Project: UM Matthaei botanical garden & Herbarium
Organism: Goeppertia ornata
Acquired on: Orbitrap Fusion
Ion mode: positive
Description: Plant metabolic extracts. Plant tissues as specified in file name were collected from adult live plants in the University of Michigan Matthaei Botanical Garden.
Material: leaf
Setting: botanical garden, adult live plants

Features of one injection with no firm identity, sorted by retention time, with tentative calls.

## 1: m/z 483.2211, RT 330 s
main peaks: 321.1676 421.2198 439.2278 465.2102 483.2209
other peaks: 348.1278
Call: Likely formula C22H36O10 ([M+Na]+, ion C22H36NaO10+). Confidence 0.89.
Annotated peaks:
- m/z 321.1676 C16H26NaO5+
- m/z 421.2198 C21H34NaO7+
- m/z 465.2102 C22H34NaO9+
- m/z 483.2209 C22H36NaO10+ precursor

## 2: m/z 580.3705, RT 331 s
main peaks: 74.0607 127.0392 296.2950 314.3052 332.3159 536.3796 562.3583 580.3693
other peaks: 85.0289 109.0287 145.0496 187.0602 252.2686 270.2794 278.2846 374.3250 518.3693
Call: Candidate ion formulas, none certain: C28H54NO11+, score 0.57. The first would be C28H53NO11 as [M+H]+. Assuming C28H54NO11+: fragments: 562.3583 C28H52NO10+, 536.3796 C27H54NO9+, 518.3693 C27H52NO8+, 332.3159 C19H42NO3+, 314.3052 C19H40NO2+, 296.2950 C19H38NO+, 278.2846 C19H36N+, 270.2794 C17H36NO+, 252.2686 C17H34N+, 187.0602 C8H11O5+, 145.0496 C6H9O4+, 127.0392 C6H7O3+, 109.0287 C6H5O2+, 85.0289 C4H5O2+, 74.0607 C3H8NO+.

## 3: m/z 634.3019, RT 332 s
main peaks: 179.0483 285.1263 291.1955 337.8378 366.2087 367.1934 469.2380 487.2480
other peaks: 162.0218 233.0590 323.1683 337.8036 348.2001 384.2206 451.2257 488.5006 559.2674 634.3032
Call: Likely formula C28H47N3O11S ([M+H]+, ion C28H48N3O11S+). Likely class: Carboxylic acids and derivatives. Confidence 0.79.
Annotated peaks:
- m/z 162.0218 C5H8NO3S+
- m/z 179.0483 C5H11N2O3S+
- m/z 233.0590 C8H13N2O4S+
- m/z 291.1955 C18H27O3+
- m/z 323.1683 C18H27O3S+
- m/z 348.2001 C20H30NO2S+
- m/z 367.1934 C20H31O4S+
- m/z 384.2206 C20H34NO4S+
- m/z 451.2257 C23H35N2O5S+
- m/z 469.2380 C23H37N2O6S+
- m/z 487.2480 C23H39N2O7S+
- m/z 559.2674 C26H43N2O9S+
- m/z 634.3032 C28H48N3O11S+ precursor

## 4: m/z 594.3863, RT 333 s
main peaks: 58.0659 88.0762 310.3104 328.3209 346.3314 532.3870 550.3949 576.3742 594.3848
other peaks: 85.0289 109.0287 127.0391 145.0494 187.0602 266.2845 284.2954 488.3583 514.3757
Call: Candidate ion formulas, none certain: C29H56NO11+, score 0.70; C30H60NO6S2+, score 0.09. The first would be C29H55NO11 as [M+H]+. Assuming C29H56NO11+: fragments: 576.3742 C29H54NO10+, 550.3949 C28H56NO9+, 532.3870 C28H54NO8+, 514.3757 C28H52NO7+, 488.3583 C26H50NO7+, 346.3314 C20H44NO3+, 328.3209 C20H42NO2+, 310.3104 C20H40NO+, 284.2954 C18H38NO+, 266.2845 C18H36N+, 187.0602 C8H11O5+, 145.0494 C6H9O4+, 127.0391 C6H7O3+, 109.0287 C6H5O2+, 88.0762 C4H10NO+, 85.0289 C4H5O2+, 58.0659 C3H8N+.

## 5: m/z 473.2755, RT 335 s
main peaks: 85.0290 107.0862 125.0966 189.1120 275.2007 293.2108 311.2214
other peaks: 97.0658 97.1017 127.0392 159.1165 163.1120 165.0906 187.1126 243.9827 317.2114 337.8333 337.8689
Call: Fragments with one fitting formula: 163.1120 C11H15O+, 159.1165 C12H15+, 127.0392 C6H7O3+, 125.0966 C8H13O+, 107.0862 C8H11+, 97.1017 C7H13+, 85.0290 C4H5O2+. Candidate ion formulas, none certain: C24H41O9+, score 0.38.

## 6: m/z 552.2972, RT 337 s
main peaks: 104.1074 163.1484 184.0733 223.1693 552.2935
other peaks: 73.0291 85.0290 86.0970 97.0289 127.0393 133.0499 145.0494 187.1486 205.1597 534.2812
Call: Fragments with one fitting formula: 163.1484 C12H19+, 133.0499 C5H9O4+, 104.1074 C5H14NO+, 97.0289 C5H5O2+, 85.0290 C4H5O2+, 73.0291 C3H5O2+. Possible markers: 104.1074 (choline). Candidate ion formulas, none certain: C32H42NO7+, score 0.12; C27H47NNaO7S+, score 0.10.

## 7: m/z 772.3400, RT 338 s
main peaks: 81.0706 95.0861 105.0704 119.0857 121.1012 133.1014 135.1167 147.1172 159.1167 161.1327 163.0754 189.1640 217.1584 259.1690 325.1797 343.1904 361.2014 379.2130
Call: Fragments with one fitting formula: 161.1327 C12H17+, 159.1167 C12H15+, 147.1172 C11H15+, 135.1167 C10H15+, 133.1014 C10H13+, 121.1012 C9H13+, 119.0857 C9H11+, 105.0704 C8H9+, 95.0861 C7H11+, 81.0706 C6H9+.

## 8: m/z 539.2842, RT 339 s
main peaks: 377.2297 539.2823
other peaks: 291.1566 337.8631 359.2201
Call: Mass differences fit C6H12O6 to 359.2201. Candidate ion formulas, none certain: C26H44NaO10+, score 0.12.

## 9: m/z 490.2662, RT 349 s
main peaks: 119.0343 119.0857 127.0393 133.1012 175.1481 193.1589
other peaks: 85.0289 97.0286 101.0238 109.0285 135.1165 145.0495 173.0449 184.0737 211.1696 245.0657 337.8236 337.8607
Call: Ion formula probably C23H40NO10+. A better scan would help confirm this. Confidence 0.60.
Annotated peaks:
- m/z 85.0289 C4H5O2+
- m/z 97.0286 C5H5O2+
- m/z 101.0238 C4H5O3+
- m/z 109.0285 C6H5O2+
- m/z 119.0343 C4H7O4+
- m/z 119.0857 C9H11+
- m/z 127.0393 C6H7O3+
- m/z 133.1012 C10H13+
- m/z 135.1165 C10H15+
- m/z 145.0495 C6H9O4+
- m/z 173.0449 C7H9O5+
- m/z 175.1481 C13H19+
- m/z 193.1589 C13H21O+
- m/z 211.1696 C13H23O2+
- m/z 245.0657 C10H13O7+

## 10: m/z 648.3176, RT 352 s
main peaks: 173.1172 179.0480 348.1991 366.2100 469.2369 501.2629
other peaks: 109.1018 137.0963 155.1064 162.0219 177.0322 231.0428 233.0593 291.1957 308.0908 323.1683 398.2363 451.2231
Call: Fragments with one fitting formula: 137.0963 C9H13O+, 109.1018 C8H13+.

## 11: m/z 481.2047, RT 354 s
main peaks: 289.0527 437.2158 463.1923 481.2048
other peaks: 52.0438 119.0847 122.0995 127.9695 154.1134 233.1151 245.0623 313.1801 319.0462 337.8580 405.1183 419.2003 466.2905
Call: Ion formula probably C24H33O10+. A better scan would help confirm this.

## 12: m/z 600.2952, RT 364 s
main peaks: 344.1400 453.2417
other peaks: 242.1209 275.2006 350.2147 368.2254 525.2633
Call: Likely formula C28H45N3O9S ([M+H]+, ion C28H46N3O9S+). Likely class: Carboxylic acids and derivatives. Another ion of the same compound would help confirm this. Confidence 0.81.
Annotated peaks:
- m/z 242.1209 C12H20NO2S+
- m/z 275.2006 C18H27O2+
- m/z 344.1400 C15H24N2O5S+•
- m/z 350.2147 C20H32NO2S+
- m/z 368.2254 C20H34NO3S+
- m/z 453.2417 C23H37N2O5S+
- m/z 525.2633 C26H41N2O7S+

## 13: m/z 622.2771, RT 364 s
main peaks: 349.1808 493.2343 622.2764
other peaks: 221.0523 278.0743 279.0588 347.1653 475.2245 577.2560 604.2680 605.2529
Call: Likely formula C28H45N3O9S ([M+Na]+, ion C28H45N3NaO9S+). Likely class: Carboxylic acids and derivatives. Confidence 0.86.
Annotated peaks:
- m/z 475.2245 C23H36N2NaO5S+
- m/z 493.2343 C23H38N2NaO6S+
- m/z 577.2560 C27H42N2NaO8S+
- m/z 604.2680 C28H43N3NaO8S+
- m/z 605.2529 C28H42N2NaO9S+
- m/z 622.2764 C28H45N3NaO9S+ precursor

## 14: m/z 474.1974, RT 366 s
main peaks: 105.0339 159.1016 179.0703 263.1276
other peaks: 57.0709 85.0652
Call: Ion formula probably C21H32NO11+. A better scan would help confirm this. Confidence 0.80.
Annotated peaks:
- m/z 57.0709 C4H9+
- m/z 85.0652 C5H9O+
- m/z 105.0339 C7H5O+
- m/z 159.1016 C8H15O3+
- m/z 179.0703 C10H11O3+
- m/z 263.1276 C15H19O4+

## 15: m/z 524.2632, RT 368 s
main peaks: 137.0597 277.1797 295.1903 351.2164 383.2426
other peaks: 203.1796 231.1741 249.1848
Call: Candidate ion formulas, none certain: C30H38NO7+, score 0.20.

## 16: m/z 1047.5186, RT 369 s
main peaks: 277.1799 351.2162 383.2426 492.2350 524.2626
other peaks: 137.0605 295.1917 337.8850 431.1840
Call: Likely formula C23H42NO10P ([2M+H]+, ion C46H85N2O20P2+). Another ion of the same compound would help confirm this. Confidence 0.87.
Annotated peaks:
- m/z 137.0605 C8H9O2+
- m/z 277.1799 C17H25O3+
- m/z 295.1917 C17H27O4+
- m/z 351.2162 C20H31O5+
- m/z 383.2426 C21H35O6+
- m/z 431.1840 C20H32O8P+

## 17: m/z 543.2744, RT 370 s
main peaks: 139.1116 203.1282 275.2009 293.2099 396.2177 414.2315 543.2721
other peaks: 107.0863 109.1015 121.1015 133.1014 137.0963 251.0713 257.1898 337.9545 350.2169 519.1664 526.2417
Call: Mass differences fit C5H7NO3 to 414.2315. Fragments with one fitting formula: 139.1116 C9H15O+, 137.0963 C9H13O+, 133.1014 C10H13+, 121.1015 C9H13+, 109.1015 C8H13+, 107.0863 C8H11+.

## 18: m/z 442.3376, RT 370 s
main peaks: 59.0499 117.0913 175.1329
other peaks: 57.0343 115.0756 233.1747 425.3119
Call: Likely PPG (7), CC(O)COC(C)COC(C)COC(C)COC(C)COC(C)COC(C)CO (C21H44O8, [M+NH4]+). Likely class: Organooxygen compounds. Confidence 0.86.
Annotated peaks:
- m/z 57.0343 C3H5O+
- m/z 59.0499 C3H7O+
- m/z 115.0756 C6H11O2+
- m/z 117.0913 C6H13O2+
- m/z 175.1329 C9H19O3+
- m/z 233.1747 C12H25O4+
- m/z 425.3119 C21H45O8+
Candidates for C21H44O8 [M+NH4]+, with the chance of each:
- PPG (7), CC(O)COC(C)COC(C)COC(C)COC(C)COC(C)COC(C)CO, p=0.86
- CC(O)COCC(C)OCC(C)OCC(C)OCC(C)OCC(C)OCC(C)O, p=0.03
- other, p=0.11

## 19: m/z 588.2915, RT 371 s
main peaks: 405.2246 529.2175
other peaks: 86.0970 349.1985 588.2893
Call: Mass differences fit C3H9N to 529.2175. Fragments with one fitting formula: 86.0970 C5H12N+. Candidate ion formulas, none certain: C30H42N3O9+, score 0.37.

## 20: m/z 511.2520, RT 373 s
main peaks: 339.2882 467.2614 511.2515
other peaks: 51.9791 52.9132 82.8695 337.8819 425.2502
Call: Ion formula probably C24H40NaO10+. Confidence 0.71.
Annotated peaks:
- m/z 425.2502 C21H38NaO7+
- m/z 467.2614 C23H40NaO8+
- m/z 511.2515 C24H40NaO10+ precursor

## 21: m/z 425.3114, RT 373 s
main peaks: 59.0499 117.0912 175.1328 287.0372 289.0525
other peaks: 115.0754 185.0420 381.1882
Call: Likely PPG (7), CC(O)COC(C)COC(C)COC(C)COC(C)COC(C)COC(C)CO (C21H44O8, [M+H]+). Likely class: Organooxygen compounds. Confidence 0.88.
Annotated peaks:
- m/z 59.0499 C3H7O+
- m/z 115.0754 C6H11O2+
- m/z 117.0912 C6H13O2+
- m/z 175.1328 C9H19O3+
Candidates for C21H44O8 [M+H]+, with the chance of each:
- PPG (7), CC(O)COC(C)COC(C)COC(C)COC(C)COC(C)COC(C)CO, p=0.88
- other, p=0.12

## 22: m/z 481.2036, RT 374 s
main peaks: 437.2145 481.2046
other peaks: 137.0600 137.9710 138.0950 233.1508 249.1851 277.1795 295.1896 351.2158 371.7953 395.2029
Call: Ion formula probably C22H34NaO10+. Another ion of the same compound would help confirm this. Confidence 0.53.
Annotated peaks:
- m/z 137.0600 C8H9O2+
- m/z 233.1508 C13H22NaO2+
- m/z 249.1851 C16H25O2+
- m/z 277.1795 C17H25O3+
- m/z 351.2158 C18H32NaO5+
- m/z 437.2145 C21H34NaO8+
- m/z 481.2046 C22H34NaO10+ precursor

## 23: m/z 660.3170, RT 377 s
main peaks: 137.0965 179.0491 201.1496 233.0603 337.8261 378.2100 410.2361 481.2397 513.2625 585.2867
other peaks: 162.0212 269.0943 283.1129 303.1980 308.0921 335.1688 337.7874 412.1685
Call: Mass differences fit C2H5NO2 to 585.2867. Fragments with one fitting formula: 137.0965 C9H13O+.

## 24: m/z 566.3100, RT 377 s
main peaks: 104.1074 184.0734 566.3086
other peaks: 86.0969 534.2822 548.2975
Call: Ion formula probably C26H49NO10P+. Confidence 0.63.
Annotated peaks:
- m/z 86.0969 C5H12N+
- m/z 104.1074 C5H14NO+
- m/z 184.0734 C5H15NO4P+
- m/z 534.2822 C25H45NO9P+
- m/z 548.2975 C26H47NO9P+
- m/z 566.3086 C26H49NO10P+ precursor

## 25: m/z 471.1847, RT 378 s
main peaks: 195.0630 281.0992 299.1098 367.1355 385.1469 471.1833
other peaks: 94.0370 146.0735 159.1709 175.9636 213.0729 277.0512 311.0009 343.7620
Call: Likely CC(O)CC(=O)OC(C)CC(=O)OC(C)CC(=O)OC(C)CC(=O)OC(C)CC(=O)O (C20H32O11, [M+Na]+). Likely class: Carboxylic acids and derivatives. Confidence 0.77.
Annotated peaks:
- m/z 195.0630 C8H12NaO4+
- m/z 213.0729 C8H14NaO5+
- m/z 281.0992 C12H18NaO6+
- m/z 299.1098 C12H20NaO7+
- m/z 385.1469 C16H26NaO9+
- m/z 471.1833 C20H32NaO11+ precursor
Candidates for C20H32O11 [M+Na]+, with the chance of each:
- CC(O)CC(=O)OC(C)CC(=O)OC(C)CC(=O)OC(C)CC(=O)OC(C)CC(=O)O, p=0.77
- other, p=0.23
